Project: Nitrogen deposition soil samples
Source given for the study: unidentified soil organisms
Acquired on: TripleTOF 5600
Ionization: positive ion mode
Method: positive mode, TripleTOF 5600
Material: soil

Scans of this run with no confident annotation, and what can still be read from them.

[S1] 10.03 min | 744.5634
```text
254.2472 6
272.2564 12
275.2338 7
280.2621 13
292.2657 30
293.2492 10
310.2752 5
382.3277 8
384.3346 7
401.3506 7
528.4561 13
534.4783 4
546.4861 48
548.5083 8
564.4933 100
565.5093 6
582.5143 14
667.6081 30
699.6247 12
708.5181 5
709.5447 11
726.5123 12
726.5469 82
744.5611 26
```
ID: Probably HexCer 35:2;O4, C41H77NO10, as [M+H]+. Estimated probability 0.88.
Peaks:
744.5611: C41H78NO10+ precursor
726.5469: C41H76NO9+ (loss of H2O)
582.5143: C35H68NO5+
548.5083: C35H66NO3+
546.4861: C35H64NO3+
534.4783: C30H64NO6+
310.2752: C19H36NO2+
293.2492: C19H33O2+
292.2657: C19H34NO+
280.2621: C18H34NO+
272.2564: C16H34NO2+
254.2472: C16H32NO+

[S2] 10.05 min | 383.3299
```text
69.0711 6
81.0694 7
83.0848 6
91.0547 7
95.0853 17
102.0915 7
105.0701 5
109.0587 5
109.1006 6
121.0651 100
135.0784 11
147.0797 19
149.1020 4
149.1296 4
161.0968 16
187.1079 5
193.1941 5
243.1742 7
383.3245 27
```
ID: Ion formula probably C27H43O+. This spectrum alone may not be enough to confirm it. Estimated probability 0.61.
Structure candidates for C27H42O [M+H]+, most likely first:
CC(C)CCCC(C)C1CCC2C3CCC4=CC(=O)C=CC4(C)C3CCC12C (8%)
3,5-cholestadien-7-one, CC(C)CCCC(C)C1CCC2C3C(=O)C=C4C=CCCC4(C)C3CCC12C (6%)
other (86%)
Peaks:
243.1742: C17H23O+
193.1941: C14H25+
161.0968: C11H13O+
147.0797: C10H11O+
121.0651: C8H9O+
109.1006: C8H13+
105.0701: C8H9+
95.0853: C7H11+
91.0547: C7H7+
83.0848: C6H11+
81.0694: C6H9+
69.0711: C5H9+

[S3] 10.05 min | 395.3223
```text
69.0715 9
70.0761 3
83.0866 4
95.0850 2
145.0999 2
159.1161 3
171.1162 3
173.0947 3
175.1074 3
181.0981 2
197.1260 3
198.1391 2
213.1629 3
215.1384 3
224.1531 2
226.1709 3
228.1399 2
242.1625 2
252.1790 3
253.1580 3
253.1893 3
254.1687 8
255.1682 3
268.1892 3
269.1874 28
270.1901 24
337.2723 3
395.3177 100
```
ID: Ion formula probably C28H41O+. What was isolated is the M+2 isotope of that ion.

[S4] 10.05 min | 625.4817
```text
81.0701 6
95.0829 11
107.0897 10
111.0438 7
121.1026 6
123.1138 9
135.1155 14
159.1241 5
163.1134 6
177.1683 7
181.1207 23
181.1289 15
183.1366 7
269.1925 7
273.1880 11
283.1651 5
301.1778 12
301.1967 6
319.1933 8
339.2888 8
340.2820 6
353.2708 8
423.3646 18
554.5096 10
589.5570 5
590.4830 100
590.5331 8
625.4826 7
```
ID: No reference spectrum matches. No formula scored well. By mass alone: 121.1026 C9H13+, 81.0701 C6H9+.

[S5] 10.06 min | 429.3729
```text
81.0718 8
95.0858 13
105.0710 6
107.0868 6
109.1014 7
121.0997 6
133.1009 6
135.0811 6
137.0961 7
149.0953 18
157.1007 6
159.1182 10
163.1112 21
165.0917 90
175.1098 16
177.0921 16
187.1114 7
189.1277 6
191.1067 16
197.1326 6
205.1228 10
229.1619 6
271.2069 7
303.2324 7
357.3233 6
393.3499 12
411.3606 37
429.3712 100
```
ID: C29H49O2+; most likely C29H48O2 as [M+H]+. No structure assigned. Estimated probability 0.74.
Structure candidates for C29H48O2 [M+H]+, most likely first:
CCC(CCC(C)C1CCC2C3C(=O)C=C4CC(O)CCC4(C)C3CCC12C)C(C)C (33%)
Stigmastane-3,6-dione, CCC(CCC(C)C1CCC2C3CC(=O)C4CC(=O)CCC4(C)C3CCC12C)C(C)C (17%)
Cc1c(C)c2c(c(C)c1O)C=CC(C)(CCCC(C)CCCC(C)CCCC(C)C)O2 (7%)
CCC(CCC(C)C1CCC2C3C(=O)C(=O)C4CCCCC4(C)C3CCC12C)C(C)C (3%)
other (40%)
Peaks:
429.3712: C29H49O2+ precursor
411.3606: C29H47O+ (loss of H2O)
393.3499: C29H45+ (loss of 2 H2O)
303.2324: C20H31O2+
271.2069: C19H27O+
205.1228: C13H17O2+
197.1326: C15H17+
191.1067: C12H15O2+
189.1277: C13H17O+
187.1114: C13H15O+
177.0921: C11H13O2+
165.0917: C10H13O2+
163.1112: C11H15O+
159.1182: C12H15+
157.1007: C12H13+
149.0953: C10H13O+
137.0961: C9H13O+
135.0811: C9H11O+
133.1009: C10H13+
109.1014: C8H13+
107.0868: C8H11+
105.0710: C8H9+
95.0858: C7H11+

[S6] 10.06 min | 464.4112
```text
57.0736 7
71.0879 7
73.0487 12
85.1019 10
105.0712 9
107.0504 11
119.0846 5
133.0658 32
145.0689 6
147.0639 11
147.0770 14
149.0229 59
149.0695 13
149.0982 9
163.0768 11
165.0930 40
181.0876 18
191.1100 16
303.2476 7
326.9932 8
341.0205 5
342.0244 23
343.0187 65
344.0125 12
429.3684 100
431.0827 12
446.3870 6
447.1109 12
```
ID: Ion formula probably C29H54NO3+.

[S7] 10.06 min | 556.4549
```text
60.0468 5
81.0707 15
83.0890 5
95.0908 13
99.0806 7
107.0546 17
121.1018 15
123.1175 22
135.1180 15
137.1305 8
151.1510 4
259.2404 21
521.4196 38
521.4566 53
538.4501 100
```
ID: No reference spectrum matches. No formula scored well. Mass differences fit H2O + NH3 to 521.4196. By mass alone: 135.1180 C10H15+, 123.1175 C9H15+, 121.1018 C9H13+, 81.0707 C6H9+.

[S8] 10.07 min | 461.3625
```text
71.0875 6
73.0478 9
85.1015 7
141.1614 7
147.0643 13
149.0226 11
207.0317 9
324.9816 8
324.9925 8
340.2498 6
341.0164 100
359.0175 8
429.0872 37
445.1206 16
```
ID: Reads as siloxane background ion. Estimated probability 0.95.

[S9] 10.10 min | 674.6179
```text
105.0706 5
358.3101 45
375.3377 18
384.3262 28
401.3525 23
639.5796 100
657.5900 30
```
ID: Ion formula probably C42H80N3O3+. Another ion of the same compound would help confirm this. Estimated probability 0.71.
Peaks:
657.5900: C42H77N2O3+ (loss of NH3)
639.5796: C42H75N2O2+ (loss of H2O + NH3)
401.3525: C26H45N2O+
384.3262: C21H42N3O3+
375.3377: C24H43N2O+
105.0706: C8H9+

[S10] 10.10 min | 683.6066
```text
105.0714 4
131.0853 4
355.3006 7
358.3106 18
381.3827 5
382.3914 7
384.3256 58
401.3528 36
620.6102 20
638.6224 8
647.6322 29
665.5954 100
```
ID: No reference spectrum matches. Formula candidates: C44H79N2O3+ (80% of fragment height). Mass differences fit H2O to 665.5954, HCl to 647.6322.

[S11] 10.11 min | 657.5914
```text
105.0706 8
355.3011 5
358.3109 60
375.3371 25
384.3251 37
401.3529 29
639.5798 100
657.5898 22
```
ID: C42H77N2O3+; most likely C42H76N2O3 as [M+H]+. No structure assigned. Class: Fatty Acyls. Estimated probability 0.85.
Peaks:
657.5898: C42H77N2O3+ precursor
639.5798: C42H75N2O2+ (loss of H2O)
401.3529: C26H45N2O+
384.3251: C26H42NO+
375.3371: C24H43N2O+
358.3109: C24H40NO+
355.3011: C25H39O+
105.0706: C8H9+

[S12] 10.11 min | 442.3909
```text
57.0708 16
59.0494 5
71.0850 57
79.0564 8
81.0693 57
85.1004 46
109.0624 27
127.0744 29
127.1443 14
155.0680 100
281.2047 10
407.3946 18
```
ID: Ion formula C26H52NO4+; adduct and structure open. Class: Fatty Acyls. Estimated probability 1.00.
Peaks:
127.0744: C7H11O2+
85.1004: C6H13+
81.0693: C6H9+
71.0850: C5H11+
59.0494: C3H7O+
57.0708: C4H9+

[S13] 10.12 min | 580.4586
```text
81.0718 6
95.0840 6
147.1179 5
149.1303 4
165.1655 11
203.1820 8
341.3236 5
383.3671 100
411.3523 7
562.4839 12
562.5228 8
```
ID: Ion formula probably C34H62NO6+. Estimated probability 0.75.
Peaks:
383.3671: C28H47+
341.3236: C25H41+
165.1655: C12H21+
147.1179: C11H15+

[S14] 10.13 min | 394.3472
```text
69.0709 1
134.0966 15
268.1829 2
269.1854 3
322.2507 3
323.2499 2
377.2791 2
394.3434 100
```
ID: [M+H]+ of C28H43N; best candidate, uncertain: DODPA, CC(C)(C)CC(C)(C)c1ccc(Nc2ccc(C(C)(C)CC(C)(C)C)cc2)cc1. Class: Benzene and substituted derivatives. Estimated probability 0.54.
Structure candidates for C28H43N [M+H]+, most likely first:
DODPA, CC(C)(C)CC(C)(C)c1ccc(Nc2ccc(C(C)(C)CC(C)(C)C)cc2)cc1 (54%)
CCC(C)(C)C(C)(C)c1ccc(Nc2ccc(C(C)(C)C(C)(C)CC)cc2)cc1 (5%)
CCCCCC(C)(C)c1ccc(Nc2ccc(C(C)(C)CCCCC)cc2)cc1 (3%)
other (38%)
Peaks:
394.3434: C28H44N+ precursor
322.2507: C23H32N+ (loss of C5H12)
134.0966: C9H12N+
69.0709: C5H9+

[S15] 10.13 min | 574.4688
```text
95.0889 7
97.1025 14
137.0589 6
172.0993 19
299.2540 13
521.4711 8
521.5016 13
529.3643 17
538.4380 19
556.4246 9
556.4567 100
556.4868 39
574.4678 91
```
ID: Ion formula probably C32H64NO7+. This scan alone may not settle the call.

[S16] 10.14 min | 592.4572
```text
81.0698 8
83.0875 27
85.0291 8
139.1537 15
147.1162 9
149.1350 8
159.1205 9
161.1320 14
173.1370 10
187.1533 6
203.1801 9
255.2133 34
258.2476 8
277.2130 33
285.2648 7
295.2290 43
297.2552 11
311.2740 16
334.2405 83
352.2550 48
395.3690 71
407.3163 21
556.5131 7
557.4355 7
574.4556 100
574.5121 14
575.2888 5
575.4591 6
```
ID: Ion formula probably C35H62NO6+. This scan alone may not settle the call. Estimated probability 0.79.
Peaks:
407.3163: C25H43O4+
395.3690: C29H47+
334.2405: C20H32NO3+
311.2740: C23H35+
295.2290: C18H31O3+
255.2133: C19H27+
203.1801: C15H23+
161.1320: C12H17+
147.1162: C11H15+
85.0291: C4H5O2+
81.0698: C6H9+

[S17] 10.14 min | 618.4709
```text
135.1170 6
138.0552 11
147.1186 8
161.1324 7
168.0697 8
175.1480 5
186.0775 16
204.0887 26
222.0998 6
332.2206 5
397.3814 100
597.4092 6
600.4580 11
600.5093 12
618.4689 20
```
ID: Tentatively CCC(CCC(C)C1CCC2C3CC=C4CC(OC5OC(CO)C(O)C(O)C5NC(C)=O)CCC4(C)C3CCC12C)C(C)C or a related isomer (C37H63NO6, [M+H]+). Estimated probability 0.51.
Structure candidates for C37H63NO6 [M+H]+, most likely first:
CCC(CCC(C)C1CCC2C3CC=C4CC(OC5OC(CO)C(O)C(O)C5NC(C)=O)CCC4(C)C3CCC12C)C(C)C (44%)
other (56%)
Peaks:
618.4689: C37H64NO6+ precursor
600.4580: C37H62NO5+ (loss of H2O)
397.3814: C29H49+
332.2206: C20H30NO3+
222.0998: C8H16NO6+
204.0887: C8H14NO5+
186.0775: C8H12NO4+
175.1480: C13H19+
161.1324: C12H17+
147.1186: C11H15+
138.0552: C7H8NO2+
135.1170: C10H15+

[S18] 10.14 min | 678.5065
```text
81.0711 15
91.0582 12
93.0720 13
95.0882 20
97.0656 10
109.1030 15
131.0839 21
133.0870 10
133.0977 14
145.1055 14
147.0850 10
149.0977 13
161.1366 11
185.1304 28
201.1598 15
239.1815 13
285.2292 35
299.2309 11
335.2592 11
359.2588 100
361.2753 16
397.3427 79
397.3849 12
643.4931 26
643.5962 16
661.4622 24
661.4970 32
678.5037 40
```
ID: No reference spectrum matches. No formula scored well. By mass alone: 109.1030 C8H13+, 81.0711 C6H9+.

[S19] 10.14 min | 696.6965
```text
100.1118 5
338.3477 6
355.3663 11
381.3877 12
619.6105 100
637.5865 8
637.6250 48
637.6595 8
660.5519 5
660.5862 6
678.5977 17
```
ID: Reads as inorganic or metal-containing ion. Estimated probability 0.80.
